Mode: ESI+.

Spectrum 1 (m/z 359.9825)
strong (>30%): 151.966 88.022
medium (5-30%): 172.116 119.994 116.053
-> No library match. Candidate ion formulas, none certain: C7H15KNO9S2+ (78% of fragment height). RT = 15.5 min

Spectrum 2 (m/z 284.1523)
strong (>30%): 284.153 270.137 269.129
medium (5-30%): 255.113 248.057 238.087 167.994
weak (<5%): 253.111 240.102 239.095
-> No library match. No confident formula. RT = 15.9 min

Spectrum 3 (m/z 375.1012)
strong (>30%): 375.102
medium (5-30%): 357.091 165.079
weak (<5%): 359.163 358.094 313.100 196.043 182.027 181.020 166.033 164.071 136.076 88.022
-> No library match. Candidate ion formulas, none certain: C18H19N2O5S+ (87% of fragment height). If right, neutral C18H18N2O5S, [M+H]+. Under C18H19N2O5S+: assigned ions: 357.091 C18H17N2O4S+, 196.043 C9H10NO2S+, 182.027 C8H8NO2S+, 166.033 C8H8NOS+, 164.071 C9H10NO2+, 88.022 C3H6NS+. Mass differences fit H2O to 357.091. RT = 16.0 min

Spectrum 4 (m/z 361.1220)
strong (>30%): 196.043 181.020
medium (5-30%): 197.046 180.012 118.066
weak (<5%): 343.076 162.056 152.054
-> C18H21N2O4S+; most likely C18H20N2O4S as [M+H]+. No structure assigned. RT = 16.1 min.
Structure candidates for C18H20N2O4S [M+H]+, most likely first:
CN(C)c1ccc(C(=O)O)cc1Sc1cc(C(=O)O)ccc1N(C)C (in silico): 6%
CN(C)c1cc(C(=O)O)ccc1Sc1ccc(C(=O)O)cc1N(C)C (in silico): 4%
something else: 90%
Assigned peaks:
m/z 118.066 C8H8N+
m/z 152.054 C8H10NS+
m/z 180.012 C8H6NO2S+
m/z 181.020 C8H7NO2S+•
m/z 196.043 C9H10NO2S+

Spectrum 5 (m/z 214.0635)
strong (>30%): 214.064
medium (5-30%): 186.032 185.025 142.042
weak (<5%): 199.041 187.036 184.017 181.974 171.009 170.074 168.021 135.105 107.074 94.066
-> C10H13ClNO2+; most likely C10H12ClNO2 as [M+H]+. No structure assigned. Likely class: Benzene and substituted derivatives. RT = 16.3 min.
Structure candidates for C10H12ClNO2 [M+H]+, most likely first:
2-chloro-4-[ethyl(methyl)amino]benzoic acid, CCN(C)c1ccc(C(=O)O)c(Cl)c1: 9%
3-chloro-4-[ethyl(methyl)amino]benzoic acid, CCN(C)c1ccc(C(=O)O)cc1Cl: 4%
something else: 87%
Assigned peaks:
m/z 94.066 C6H8N+
m/z 107.074 C7H9N+•
m/z 135.105 C9H13N+•
m/z 142.042 C7H9ClN+ (C3H4O2 lost)
m/z 168.021 C8H7ClNO+ (C2H6O lost)
m/z 170.074 C9H13ClN+ (CO2 lost)
m/z 184.017 C8H7ClNO2+ (C2H6 lost)
m/z 185.025 C8H8ClNO2+•
m/z 186.032 C8H9ClNO2+ (C2H4 lost)
m/z 199.041 C9H10ClNO2+•
m/z 214.064 C10H13ClNO2+ (precursor)

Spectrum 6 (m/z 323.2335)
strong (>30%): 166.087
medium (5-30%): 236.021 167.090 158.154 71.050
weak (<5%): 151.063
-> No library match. Candidate ion formulas, none certain: C18H31N2O3+ (72% of fragment height). If right, neutral C18H30N2O3, [M+H]+. Under C18H31N2O3+: fragment formulas: 166.087 C9H12NO2+, 158.154 C9H20NO+, 71.050 C4H7O+. RT = 16.4 min

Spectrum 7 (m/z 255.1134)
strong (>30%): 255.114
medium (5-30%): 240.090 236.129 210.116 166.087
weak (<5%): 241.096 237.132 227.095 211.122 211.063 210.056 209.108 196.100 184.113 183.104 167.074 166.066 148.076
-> Tentative composition C15H15N2O2+. RT = 16.4 min.
Assigned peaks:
m/z 148.076 C9H10NO+
m/z 166.066 C12H8N+ (C3H7NO2 lost)
m/z 166.087 C9H12NO2+ (C6H3N lost)
m/z 167.074 C12H9N+•
m/z 184.113 C13H14N+ (C2HNO2 lost)
m/z 196.100 C13H12N2+•
m/z 209.108 C14H13N2+ (CH2O2 lost)
m/z 210.056 C13H8NO2+ (C2H7N lost)
m/z 210.116 C14H14N2+•
m/z 211.063 C13H9NO2+•
m/z 227.095 C14H13NO2+•
m/z 240.090 C14H12N2O2+•
m/z 255.114 C15H15N2O2+ (precursor)

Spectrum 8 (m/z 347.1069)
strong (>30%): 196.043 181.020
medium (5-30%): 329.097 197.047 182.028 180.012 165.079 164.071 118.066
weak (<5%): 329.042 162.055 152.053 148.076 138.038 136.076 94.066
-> C17H19N2O4S+; most likely C17H18N2O4S as [M+H]+. No structure assigned. RT = 16.5 min.
Assigned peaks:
m/z 94.066 C6H8N+
m/z 118.066 C8H8N+
m/z 136.076 C8H10NO+
m/z 138.038 C7H8NS+
m/z 164.071 C9H10NO2+
m/z 180.012 C8H6NO2S+
m/z 181.020 C8H7NO2S+•
m/z 182.028 C8H8NO2S+
m/z 196.043 C9H10NO2S+
m/z 329.097 C17H17N2O3S+ (H2O lost)

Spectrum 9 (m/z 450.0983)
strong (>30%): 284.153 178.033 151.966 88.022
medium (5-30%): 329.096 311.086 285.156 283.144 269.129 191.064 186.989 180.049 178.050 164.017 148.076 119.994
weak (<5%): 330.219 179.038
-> Tentative composition C20H24N3O3S3+. RT = 16.6 min.
Assigned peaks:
m/z 88.022 C3H6NS+
m/z 119.994 C3H6NS2+
m/z 148.076 C9H10NO+
m/z 164.017 C8H6NOS+
m/z 178.033 C9H8NOS+
m/z 178.050 C9H8NO3+
m/z 180.049 C9H10NOS+
m/z 186.989 C7H7O2S2+
m/z 191.064 C10H11N2S+
m/z 311.086 C17H15N2O2S+

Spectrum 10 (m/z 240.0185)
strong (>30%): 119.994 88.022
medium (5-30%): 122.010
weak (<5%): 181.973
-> C7H14NO2S3+; most likely C7H13NO2S3 as [M+H]+. No structure assigned. RT = 16.7 min.
Structure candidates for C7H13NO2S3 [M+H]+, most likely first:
CCOC(=O)CSSC(=S)N(C)C (in silico): 5%
CN(C)C(=S)SSC(C)(C)C(=O)O (in silico): 3%
CCC(SSC(=S)N(C)C)C(=O)O (in silico): 3%
something else: 89%
Assigned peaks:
m/z 88.022 C3H6NS+
m/z 119.994 C3H6NS2+
m/z 122.010 C3H8NS2+

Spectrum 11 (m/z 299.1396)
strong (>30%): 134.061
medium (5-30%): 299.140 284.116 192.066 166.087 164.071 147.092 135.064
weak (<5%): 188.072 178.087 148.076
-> C17H19N2O3+; most likely C17H18N2O3 as [M+H]+. No structure assigned. RT = 16.8 min.
Assigned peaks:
m/z 134.061 C8H8NO+
m/z 147.092 C9H11N2+
m/z 148.076 C9H10NO+
m/z 164.071 C9H10NO2+
m/z 166.087 C9H12NO2+
m/z 192.066 C10H10NO3+
m/z 284.116 C16H16N2O3+•
m/z 299.140 C17H19N2O3+ (precursor)

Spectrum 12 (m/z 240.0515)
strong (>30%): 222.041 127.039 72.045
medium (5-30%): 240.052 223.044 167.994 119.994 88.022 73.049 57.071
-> C11H14NOS2+; most likely C11H13NOS2 as [M+H]+. No structure assigned. This spectrum alone may not be enough to confirm it. RT = 17.0 min.
Structure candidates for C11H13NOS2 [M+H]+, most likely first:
3-(1,3-benzothiazol-2-ylsulfanyl)butan-2-ol, CC(O)C(C)Sc1nc2ccccc2s1: 16%
1-(1,3-benzothiazol-2-ylsulfanyl)butan-2-ol, CCC(O)CSc1nc2ccccc2s1: 12%
4-(1,3-benzothiazol-2-ylsulfanyl)butan-2-ol, CC(O)CCSc1nc2ccccc2s1: 4%
something else: 68%
Assigned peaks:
m/z 57.071 C4H9+
m/z 72.045 C3H6NO+
m/z 88.022 C3H6NS+
m/z 119.994 C3H6NS2+
m/z 167.994 C7H6NS2+ (C4H8O lost)
m/z 222.041 C11H12NS2+ (H2O lost)
m/z 240.052 C11H14NOS2+ (precursor)

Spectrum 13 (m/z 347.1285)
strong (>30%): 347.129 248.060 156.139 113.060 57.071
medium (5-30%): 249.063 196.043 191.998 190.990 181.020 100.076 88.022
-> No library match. Candidate ion formulas, none certain: C14H23N2O6S+ (85% of fragment height). Low-mass fragments fit 113.060 C6H9O2+, 100.076 C5H10NO+, 57.071 C4H9+. RT = 17.1 min

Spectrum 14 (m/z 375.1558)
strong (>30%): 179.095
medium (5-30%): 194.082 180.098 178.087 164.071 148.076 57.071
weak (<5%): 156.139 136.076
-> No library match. Candidate ion formulas, none certain: C19H23N2O6+ (81% of fragment height). If right, neutral C19H22N2O6, [M+H]+. Under C19H23N2O6+: fragment formulas: 194.082 C10H12NO3+, 178.087 C10H12NO2+, 164.071 C9H10NO2+, 148.076 C9H10NO+, 136.076 C8H10NO+, 57.071 C4H9+. RT = 17.2 min

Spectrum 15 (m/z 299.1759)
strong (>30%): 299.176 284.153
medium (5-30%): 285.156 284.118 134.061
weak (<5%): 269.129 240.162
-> Tentative composition C18H23N2O2+. RT = 17.2 min.
Assigned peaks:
m/z 134.061 C8H8NO+
m/z 269.129 C16H17N2O2+ (C2H6 lost)
m/z 284.153 C17H20N2O2+•
m/z 299.176 C18H23N2O2+ (precursor)

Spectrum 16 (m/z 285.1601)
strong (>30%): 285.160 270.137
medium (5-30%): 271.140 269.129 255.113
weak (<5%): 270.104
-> C17H21N2O2+; most likely C17H20N2O2 as [M+H]+. No structure assigned. A better scan would help confirm this. RT = 17.4 min.
Assigned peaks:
m/z 255.113 C15H15N2O2+ (C2H6 lost)
m/z 270.137 C16H18N2O2+•
m/z 285.160 C17H21N2O2+ (precursor)

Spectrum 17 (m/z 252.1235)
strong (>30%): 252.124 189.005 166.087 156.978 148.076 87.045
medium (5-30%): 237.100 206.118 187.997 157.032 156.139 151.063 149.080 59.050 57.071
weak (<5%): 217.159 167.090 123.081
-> C13H18NO4+; most likely C13H17NO4 as [M+H]+. No structure assigned. Likely class: Benzene and substituted derivatives. RT = 18.1 min.
Assigned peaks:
m/z 57.071 C4H9+
m/z 59.050 C3H7O+
m/z 87.045 C4H7O2+
m/z 123.081 C8H11O+
m/z 148.076 C9H10NO+
m/z 166.087 C9H12NO2+ (C4H6O2 lost)
m/z 206.118 C12H16NO2+ (CH2O2 lost)
m/z 237.100 C12H15NO4+•
m/z 252.124 C13H18NO4+ (precursor)

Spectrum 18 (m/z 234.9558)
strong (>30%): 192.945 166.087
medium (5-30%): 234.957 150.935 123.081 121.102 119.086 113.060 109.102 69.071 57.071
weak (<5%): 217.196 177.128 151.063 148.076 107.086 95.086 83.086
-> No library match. No confident formula. Mass differences fit C2H2O to 192.945. RT = 18.2 min

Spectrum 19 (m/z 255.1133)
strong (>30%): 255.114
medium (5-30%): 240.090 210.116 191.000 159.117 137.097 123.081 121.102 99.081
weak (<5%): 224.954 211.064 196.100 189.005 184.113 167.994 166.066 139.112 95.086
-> C15H15N2O2+; most likely C15H14N2O2 as [M+H]+. No structure assigned. RT = 18.3 min

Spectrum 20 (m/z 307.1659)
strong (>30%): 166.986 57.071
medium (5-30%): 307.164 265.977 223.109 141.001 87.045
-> Tentative composition C16H23N2O4+. RT = 18.5 min.
Assigned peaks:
m/z 57.071 C4H9+
m/z 87.045 C4H7O2+
m/z 223.109 C11H15N2O3+ (C5H8O lost)
m/z 307.164 C16H23N2O4+ (precursor)

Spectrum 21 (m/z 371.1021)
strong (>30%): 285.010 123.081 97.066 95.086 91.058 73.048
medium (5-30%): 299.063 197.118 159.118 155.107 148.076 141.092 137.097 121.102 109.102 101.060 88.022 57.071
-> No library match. No confident formula. Low-mass fragments fit 159.118 C12H15+, 123.081 C8H11O+, 121.102 C9H13+, 109.102 C8H13+, 101.060 C5H9O2+, 97.066 C6H9O+, 95.086 C7H11+, 57.071 C4H9+. RT = 18.5 min

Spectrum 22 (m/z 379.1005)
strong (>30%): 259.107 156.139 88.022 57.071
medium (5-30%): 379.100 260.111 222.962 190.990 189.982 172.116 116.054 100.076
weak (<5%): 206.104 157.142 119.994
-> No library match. Candidate ion formulas, none certain: C14H23N2O6S2+ (95% of fragment height). Low-mass fragments fit 100.076 C5H10NO+, 57.071 C4H9+. RT = 18.6 min

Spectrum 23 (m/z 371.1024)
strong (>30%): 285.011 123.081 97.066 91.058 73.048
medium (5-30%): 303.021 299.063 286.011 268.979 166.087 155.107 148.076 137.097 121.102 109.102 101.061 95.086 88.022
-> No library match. No confident formula. Low-mass fragments fit 123.081 C8H11O+, 121.102 C9H13+, 109.102 C8H13+, 101.061 C5H9O2+, 97.066 C6H9O+, 95.086 C7H11+. RT = 18.9 min

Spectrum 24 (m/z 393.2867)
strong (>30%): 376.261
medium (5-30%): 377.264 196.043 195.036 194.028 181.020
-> Tentatively CC(C)(C)C(=O)Nc1cc(NC(=O)C(C)(C)C)cc(NC(=O)C(C)(C)C)c1 (C21H33N3O3, [M+NH4]+). Likely class: Benzene and substituted derivatives. A better scan would help confirm this. RT = 18.9 min.
Structure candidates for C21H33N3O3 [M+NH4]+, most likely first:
CC(C)(C)C(=O)Nc1cc(NC(=O)C(C)(C)C)cc(NC(=O)C(C)(C)C)c1: 55%
N-[3,5-bis(2-methylbutanoylamino)phenyl]-2-methylbutanamide, CCC(C)C(=O)Nc1cc(NC(=O)C(C)CC)cc(NC(=O)C(C)CC)c1: 4%
something else: 41%
Assigned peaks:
m/z 376.261 C21H34N3O3+ (NH3 lost)

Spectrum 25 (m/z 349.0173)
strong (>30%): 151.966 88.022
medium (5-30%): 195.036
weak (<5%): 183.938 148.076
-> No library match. Candidate ion formulas, none certain: C11H13N2O7S2+ (92% of fragment height). RT = 19.8 min

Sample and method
Source given for the study: environmental samples
Method: hydroxyl derivatization
Title: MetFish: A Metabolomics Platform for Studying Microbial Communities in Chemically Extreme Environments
